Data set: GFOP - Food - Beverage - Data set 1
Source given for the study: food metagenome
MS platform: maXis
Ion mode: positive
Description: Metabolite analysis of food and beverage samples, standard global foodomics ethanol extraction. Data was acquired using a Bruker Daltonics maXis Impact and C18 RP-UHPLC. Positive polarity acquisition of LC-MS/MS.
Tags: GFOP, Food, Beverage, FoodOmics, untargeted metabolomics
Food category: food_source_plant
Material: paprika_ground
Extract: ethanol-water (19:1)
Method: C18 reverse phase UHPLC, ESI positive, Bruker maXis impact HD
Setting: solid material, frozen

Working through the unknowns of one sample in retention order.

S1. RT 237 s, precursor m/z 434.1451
167.071 10000 C9H11O3+
268.081 6079 C12H14NO6+
273.076 4675 C15H13O5+
124.039 3723 C6H6NO2+
147.044 1584 C9H7O2+
269.083 1193
153.018 1155 C7H5O4+
168.073 891
106.028 798 C6H4NO+
274.080 737
432.230 737
434.151 552
431.212 499
250.072 490
127.041 483
177.053 461
270.088 411
178.089 410
-> Ion formula probably C21H24NO9+.

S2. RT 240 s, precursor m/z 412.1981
353.151 10000 C20H21N2O4+ loss of CH5N3
412.199 7729 C21H26N5O4+ precursor
307.144 3813 C19H19N2O2+
354.155 2393
352.166 1982 C20H22N3O3+ loss of CH4N2O
160.076 1382 C10H10NO+
392.184 1328
279.149 1059 C18H19N2O+
410.199 986
308.146 970
188.071 827 C11H10NO2+
246.114 809
148.076 789 C9H10NO+
162.093 731
325.158 694
132.081 689 C9H10N+
395.174 673
172.112 606 C12H14N+
-> Ion C21H26N5O4+, likely [M+H]+ of C21H25N5O4; structure open. Class: Carboxylic acids and derivatives.

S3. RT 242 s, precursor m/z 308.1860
308.186 10000 C17H26NO4+ precursor
135.081 4351 C9H11O+
93.070 4163 C7H9+
110.097 4106 C7H12N+
306.134 1818
91.055 1655 C7H7+
124.112 1584 C8H14N+
214.089 1323
174.091 1051 C11H12NO+
202.086 1040
105.044 976
107.086 901 C8H11+
136.083 706
163.077 696
306.207 638
288.123 637
227.095 618
228.104 612
-> Ion C17H26NO4+, likely [M+H]+ of C17H25NO4; structure open.

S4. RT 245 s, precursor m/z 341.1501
163.039 10000 C9H7O3+
205.050 4243 C11H9O4+
134.096 2808 C9H12N+
135.045 2443 C8H7O2+
145.030 2333
177.055 1609 C10H9O3+
137.060 1506 C8H9O2+
131.048 1429 C9H7O+
175.075 1356 C11H11O2+
179.119 1249 C10H15N2O+
339.167 1139
162.092 1036 C10H12NO+
147.042 984
149.060 981 C9H9O2+
309.090 915
341.150 893 C19H21N2O4+ precursor
297.124 875 C17H17N2O3+ loss of C2H4O
134.059 823
-> Ion C19H21N2O4+, likely [M+H]+ of C19H20N2O4; structure open.

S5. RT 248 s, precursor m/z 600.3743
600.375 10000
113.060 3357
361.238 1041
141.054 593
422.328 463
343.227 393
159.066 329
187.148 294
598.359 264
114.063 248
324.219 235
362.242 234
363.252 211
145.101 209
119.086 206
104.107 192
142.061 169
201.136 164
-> Fragments with one fitting formula: 159.066 C7H11O4+, 145.101 C11H13+, 142.061 C5H8N3O2+, 119.086 C9H11+, 113.060 C6H9O2+, 104.107 C5H14NO+.

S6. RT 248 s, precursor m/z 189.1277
145.088 10000
159.080 6929 C11H11O+ loss of C2H6
174.104 4551 C12H14O+•
133.101 4023 C10H13+ loss of C3H4O
131.086 2422 C10H11+ loss of C3H6O
119.085 2256 C9H11+ loss of C4H6O
91.055 2062 C7H7+ loss of C6H10O
144.081 1796
173.086 1735
115.055 1597 C9H7+ loss of C4H10O
105.069 1525 C8H9+ loss of C5H8O
160.085 1392
148.076 1381
128.060 1370
147.076 1230
161.129 1198
187.113 1136
156.090 1097
-> Ion formula probably C13H17O+.
Structure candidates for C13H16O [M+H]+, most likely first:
  2,5,7,8-tetramethyl-2H-chromene, Cc1cc(C)c2c(c1C)OC(C)C=C2, p=0.08
  2,2,5,7-tetramethylchromene, Cc1cc(C)c2c(c1)OC(C)(C)C=C2, p=0.06
  2,6,7,8-tetramethyl-2H-chromene, Cc1cc2c(c(C)c1C)OC(C)C=C2, p=0.04
  other, p=0.82

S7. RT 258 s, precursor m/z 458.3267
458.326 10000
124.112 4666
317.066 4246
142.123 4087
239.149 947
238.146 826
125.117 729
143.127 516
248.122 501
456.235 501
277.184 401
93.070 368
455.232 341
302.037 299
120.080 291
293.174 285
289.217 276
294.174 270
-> Fragments with one fitting formula: 142.123 C8H16NO+, 124.112 C8H14N+, 120.080 C8H10N+, 93.070 C7H9+.

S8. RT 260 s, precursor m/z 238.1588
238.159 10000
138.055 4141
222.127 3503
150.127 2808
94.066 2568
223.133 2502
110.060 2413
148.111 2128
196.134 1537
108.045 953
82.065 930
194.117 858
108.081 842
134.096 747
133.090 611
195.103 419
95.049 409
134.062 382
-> Fragments with one fitting formula: 108.081 C7H10N+, 82.065 C5H8N+.

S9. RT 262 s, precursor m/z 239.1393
166.087 10000 C9H12NO2+ loss of C3H7NO
136.076 7647 C8H10NO+
194.118 6261 C11H16NO2+ loss of CH3NO
150.128 6191 C10H16N+ loss of C2H3NO3
108.044 5985 C6H6NO+
94.065 5632 C6H8N+
149.082 4893
222.127 3768
148.076 3728 C9H10NO+ loss of C3H9NO2
196.134 3594
138.055 3311 C7H8NO2+
223.135 2597
108.080 2493 C7H10N+
110.060 2309 C6H8NO+
87.044 2272 C4H7O2+
209.121 2013
148.113 1851 C10H14N+ loss of C2H5NO3
132.080 1543 C9H10N+
-> Ion formula probably C12H19N2O3+.
Structure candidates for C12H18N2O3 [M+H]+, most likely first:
  CCNC(=O)C1=C(O)CC=C2CCC(CO)N21, p=0.08
  CC(=O)NCCCCn1c(C=O)ccc1CO, p=0.03
  other, p=0.89

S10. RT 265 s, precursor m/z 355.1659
177.055 10000 C10H9O3+
145.029 4521 C9H5O2+
149.060 1093 C9H9O2+
178.058 1065
353.184 871
160.075 859
117.034 739 C8H5O+
131.049 703 C9H7O+
163.041 577
134.096 548 C9H12N+
145.101 480 C11H13+
240.104 465
133.100 414
221.136 403
146.030 388
144.078 360
266.116 360
268.132 360
-> Ion C20H23N2O4+, likely [M+H]+ of C20H22N2O4; structure open.

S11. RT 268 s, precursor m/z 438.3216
113.059 10000 C6H9O2+
438.322 4941 C25H44NO5+ precursor
141.054 1013 C7H9O3+
361.237 837 C22H33O4+ loss of C3H11NO
114.061 735
145.101 620 C11H13+
104.107 618 C5H14NO+
436.190 562
327.171 543
119.085 527 C9H11+
436.236 498
115.038 481 C5H7O3+
133.102 481 C10H13+
142.061 470
198.111 431
93.071 414
81.070 383
436.268 366
-> Ion formula probably C25H44NO5+.

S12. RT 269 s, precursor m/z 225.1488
123.081 10000 C8H11O+
149.097 5596 C10H13O+ loss of C3H8O2
107.085 3113 C8H11+
167.106 2180 C10H15O2+ loss of C3H6O
147.115 1895
121.100 1848
105.069 1802 C8H9+
182.096 1797
125.094 1779
95.085 1276 C7H11+
99.045 1206 C5H7O2+
119.085 1183 C9H11+
137.097 1183 C9H13O+ loss of C4H8O2
131.087 1098 C10H11+ loss of C3H10O3
91.055 1040 C7H7+
109.067 893
180.079 777
179.062 746
-> Ion formula probably C13H21O3+. Another ion of the same compound would help confirm this.

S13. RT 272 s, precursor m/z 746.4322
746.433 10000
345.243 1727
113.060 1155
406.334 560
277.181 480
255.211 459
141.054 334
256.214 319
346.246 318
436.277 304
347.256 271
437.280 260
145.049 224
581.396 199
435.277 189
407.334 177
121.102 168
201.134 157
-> Fragments with one fitting formula: 141.054 C7H9O3+, 113.060 C6H9O2+.

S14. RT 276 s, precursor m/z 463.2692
110.096 10000
121.102 5674 C9H13+
159.117 5005 C12H15+
147.117 4641 C11H15+
145.102 4314 C11H13+
119.085 4272 C9H11+
189.163 3931
133.100 3809 C10H13+
93.070 3706 C7H9+
107.085 3364 C8H11+
283.205 3103 C20H27O+
161.133 2966 C12H17+
149.132 2793 C11H17+
255.210 2688
173.132 2568 C13H17+
131.084 2559
167.071 2474
187.149 2404
-> Ion formula probably C26H39O7+.

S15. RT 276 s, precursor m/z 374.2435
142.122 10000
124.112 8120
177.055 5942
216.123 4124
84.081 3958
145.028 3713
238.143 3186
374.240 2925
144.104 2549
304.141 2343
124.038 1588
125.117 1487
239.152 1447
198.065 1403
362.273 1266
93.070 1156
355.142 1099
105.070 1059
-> Formula candidates: C17H38NNaO4P+ 0.09; C21H32N3O3+ 0.09. Fragments with one fitting formula: 124.112 C8H14N+, 105.070 C8H9+, 93.070 C7H9+, 84.081 C5H10N+. Commonly read as 84.081 (lysine or pipecolate immonium), though other structures fit.
